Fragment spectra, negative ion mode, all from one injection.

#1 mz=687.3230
high: 59.014 [C2H3O2-] 61.988 71.014 [C3H3O2-] 89.024 [C3H5O3-] 101.024 [C4H5O3-] 109.066 [C7H9O-] 125.024 [C6H5O3-] 149.046 [C5H9O5-] 163.113 [C11H15O-] 207.102 [C12H15O3-] 225.113 [C12H17O4-] 293.088 [C11H17O9-]
mid: 73.030 [C3H5O2-] 85.030 [C4H5O2-] 97.029 [C5H5O2-] 99.009 [C4H3O3-] 113.025 [C5H5O3-] 131.035 [C5H7O4-] 133.029 [C8H5O2-] 135.046 [C8H7O2-] 161.025 [C9H5O3-] 167.108 [C10H15O2-] 179.035 [C9H7O4-] 181.123 [C11H17O2-] 191.056 [C7H11O6-] 209.118 [C12H17O3-] 233.067 [C9H13O7-] 311.098
Assignment: Tentative composition C33H51O15-. Confidence 0.84. CE 27.5.

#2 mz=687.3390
high: 135.045 [C8H7O2-] 151.004 287.056 [C15H11O6-]
mid: 65.003 [C4HO-] 107.014 175.004
low: 83.014 125.025 288.060 687.334 [C37H51O12- (precursor)]
Assignment: Likely formula C37H52O12 ([M-H]-, ion C37H51O12-). Confidence 0.72. CE 27.5.

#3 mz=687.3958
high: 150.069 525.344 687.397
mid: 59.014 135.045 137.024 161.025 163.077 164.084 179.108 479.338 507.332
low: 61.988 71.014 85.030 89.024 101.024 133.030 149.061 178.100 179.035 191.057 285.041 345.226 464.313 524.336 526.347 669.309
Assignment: Neutral losses: C6H10O5 to 525.344, C6H12O6 to 507.332. Low-mass fragments fit 137.024 C7H5O3-, 101.024 C4H5O3-, 89.024 C3H5O3-, 85.030 C4H5O2-, 71.014 C3H3O2-, 59.014 C2H3O2-. Formula: undetermined. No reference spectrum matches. CE 27.5.

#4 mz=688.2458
high: 61.988 134.038 [C8H6O2-•] 161.024 [C9H5O3-] 625.250
mid: 59.014 [C2H3O2-] 71.014 [C3H3O2-] 89.024 [C3H5O3-] 133.029 [C8H5O2-] 135.045 [C8H7O2-] 137.024 [C7H5O3-] 178.027 179.035 [C9H7O4-] 269.045 [C15H9O5-] 626.253
low: 73.029 93.035 99.009 101.024 [C4H5O3-] 113.024 139.040 150.069 179.107 187.077 191.057 493.207
Assignment: Tentative composition C30H42NO17-. Confidence 0.51. CE 27.5.

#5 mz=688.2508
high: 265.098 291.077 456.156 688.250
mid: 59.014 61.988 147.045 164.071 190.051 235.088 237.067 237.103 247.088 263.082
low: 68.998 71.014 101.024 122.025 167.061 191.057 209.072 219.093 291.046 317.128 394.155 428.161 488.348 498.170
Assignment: Low-mass fragments fit 122.025 C6H4NO2-, 101.024 C4H5O3-, 71.014 C3H3O2-, 59.014 C2H3O2-. Formula: undetermined. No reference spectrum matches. CE 27.5.

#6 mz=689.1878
high: 61.988 187.076 [C12H11O2-] 269.046 [C15H9O5-] 689.185 [C36H33O14- (precursor)]
mid: 59.014 [C2H3O2-] 71.014 [C3H3O2-] 151.004 172.053 215.071 [C13H11O3-] 231.066 [C13H11O4-] 257.082 [C15H13O4-] 375.108 419.135 [C21H23O9-] 645.163 [C34H29O13- (loss of C2H4O)]
low: 89.024 101.024 107.014 117.035 [C8H5O-] 135.046 159.045 161.024 189.056 191.056 [C7H11O6-] 227.036 268.038 270.048 431.101 527.189
Assignment: Tentative composition C36H33O14-. Confidence 0.60. CE 27.5.

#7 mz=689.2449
high: 151.004 161.061 [C10H9O2-] 375.181 [C21H27O6-] 527.192 [C28H31O10-] 689.245 [C34H41O15- (precursor)]
mid: 59.014 [C2H3O2-] 61.988 65.003 [C4HO-] 71.014 [C3H3O2-] 83.014 [C4H3O2-] 107.014 125.024 [C6H5O3-] 134.037 148.053 [C9H8O2-•] 167.035 [C8H7O4-] 175.004 176.048 177.019 [C9H5O4-] 189.056 [C11H9O3-] 285.040 [C15H9O6-] 297.149 [C19H21O3-] 315.160 325.145 [C20H21O4-] 331.154 343.155 [C20H23O5-] 347.185 401.160 528.195
Assignment: Tentative composition C34H41O15-. Confidence 0.60. CE 27.5.

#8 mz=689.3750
high: 59.014 [C2H3O2-] 71.014 [C3H3O2-] 101.024 [C4H5O3-] 629.354 [C32H53O12- (loss of C2H4O2)]
mid: 73.029 [C3H5O2-] 85.029 [C4H5O2-] 89.024 [C3H5O3-] 113.024 [C5H5O3-] 161.046 [C6H9O5-] 467.302 [C26H43O7-] 630.358
low: 55.019 83.014 [C4H3O2-] 95.014 99.009 119.035 125.024 151.003 159.030 527.192
Assignment: Tentative composition C34H57O14-. Confidence 0.63. CE 27.5.

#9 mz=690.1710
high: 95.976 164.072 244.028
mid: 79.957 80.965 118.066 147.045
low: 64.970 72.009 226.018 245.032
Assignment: Low-mass fragments fit 118.066 C8H8N-. Candidate ion formulas, none certain: C28H36NO17S- (score 0.09, explains 96%). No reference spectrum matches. CE 27.5.

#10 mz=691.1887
high: 163.040 [C9H7O3-] 191.056 [C7H11O6-]
mid: 85.030 [C4H5O2-] 93.034 [C6H5O-] 119.050 [C8H7O-] 164.072 244.028 293.125 [C12H21O8-] 337.093 [C16H17O8-] 353.087
low: 59.014 71.014 87.009 95.976 131.072 133.030 135.045 161.025 173.046 [C7H9O5-] 179.035 192.060 245.031 341.087 351.072
Assignment: Likely formula C32H36O17 ([M-H]-, ion C32H35O17-). Likely class: Organooxygen compounds. Confidence 0.81. CE 27.5.

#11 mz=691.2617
high: 107.014 123.045 [C7H7O2-] 125.025 [C6H5O3-] 151.004 167.035 [C8H7O4-] 283.134 [C18H19O3-] 301.145 [C18H21O4-] 311.129 [C19H19O4-] 329.139 [C19H21O5-] 371.150 [C21H23O6-] 403.176 [C22H27O7-] 497.182 [C27H29O9-] 529.208 [C28H33O10-] 659.235 [C33H39O14- (loss of CH4O)] 691.260 [C34H43O15- (precursor)]
mid: 59.014 [C2H3O2-] 61.988 65.003 [C4HO-] 83.014 [C4H3O2-] 187.040 [C11H7O3-] 191.035 [C10H7O4-] 191.056 [C7H11O6-] 200.048 [C12H8O3-•] 209.118 [C12H17O3-] 309.151 [C20H21O3-] 327.161 [C20H23O4-] 353.140 [C21H21O5-] 530.211
Assignment: Tentative composition C34H43O15-. Confidence 0.60. CE 27.5.

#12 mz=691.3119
high: 268.038 [C15H8O5-•] 269.045 691.312 [C39H47O11- (precursor)]
low: 107.014 151.004 211.040 239.035 240.042 267.030
Assignment: Likely formula C39H48O11 ([M-H]-, ion C39H47O11-). Confidence 0.89. CE 27.5.

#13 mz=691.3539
high: 59.014 [C2H3O2-] 293.212 [C18H29O3-] 397.135 [C15H25O12-] 415.145 [C15H27O13-]
mid: 71.014 [C3H3O2-] 89.024 [C3H5O3-] 101.024 [C4H5O3-] 195.139 [C12H19O2-] 223.134 [C13H19O3-] 294.216
low: 61.988 73.029 85.029 87.009 113.025 [C5H5O3-] 119.035 125.025 179.056 235.083 269.046 275.202
Assignment: Tentative composition C33H55O15-. Confidence 0.80. CE 27.5.

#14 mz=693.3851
high: 59.014 [C2H3O2-] 453.301 [C29H41O4-] 471.311 [C29H43O5-]
mid: 61.988 472.315
low: 454.305
Assignment: Likely formula C35H54O10 ([M+CH3COO]-, ion C37H57O12-). Confidence 0.90. CE 27.5.

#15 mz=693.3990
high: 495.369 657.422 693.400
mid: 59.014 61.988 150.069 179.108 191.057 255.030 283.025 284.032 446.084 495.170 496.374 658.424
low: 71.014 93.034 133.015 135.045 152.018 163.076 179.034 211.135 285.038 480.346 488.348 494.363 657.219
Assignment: Neutral losses: HCl to 657.422. Low-mass fragments fit 59.014 C2H3O2-. Formula: undetermined. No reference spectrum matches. CE 27.5.

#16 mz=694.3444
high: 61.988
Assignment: Tentative composition C35H52NO13-. Confidence 0.53. CE 27.5.

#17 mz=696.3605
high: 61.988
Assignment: Tentative composition C35H54NO13-. Confidence 0.71. CE 27.5.

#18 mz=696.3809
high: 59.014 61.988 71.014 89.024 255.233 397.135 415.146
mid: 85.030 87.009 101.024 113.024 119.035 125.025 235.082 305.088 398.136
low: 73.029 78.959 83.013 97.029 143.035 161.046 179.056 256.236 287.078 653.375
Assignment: Low-mass fragments fit 125.025 C6H5O3-, 119.035 C4H7O4-, 113.024 C5H5O3-, 101.024 C4H5O3-, 89.024 C3H5O3-, 87.009 C3H3O3-, 85.030 C4H5O2-, 71.014 C3H3O2-, 59.014 C2H3O2-. Formula: undetermined. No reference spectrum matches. CE 27.5.

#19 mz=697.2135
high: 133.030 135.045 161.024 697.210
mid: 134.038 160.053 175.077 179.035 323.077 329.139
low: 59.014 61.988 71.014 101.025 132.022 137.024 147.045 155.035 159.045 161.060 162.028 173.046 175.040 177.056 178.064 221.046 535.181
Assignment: Candidate ion formulas, none certain: C35H37O15- (score 0.88, explains 90%). If right, neutral C35H38O15, [M-H]-. Assuming C35H37O15-: peaks explained: 329.139 C19H21O5-, 323.077 C15H15O8-, 179.035 C9H7O4-, 177.056 C10H9O3-, 175.077 C11H11O2-, 161.060 C10H9O2-, 161.024 C9H5O3-, 159.045 C10H7O2-, 147.045 C9H7O2-, 135.045 C8H7O2-, 133.030 C8H5O2-. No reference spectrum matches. CE 27.5.
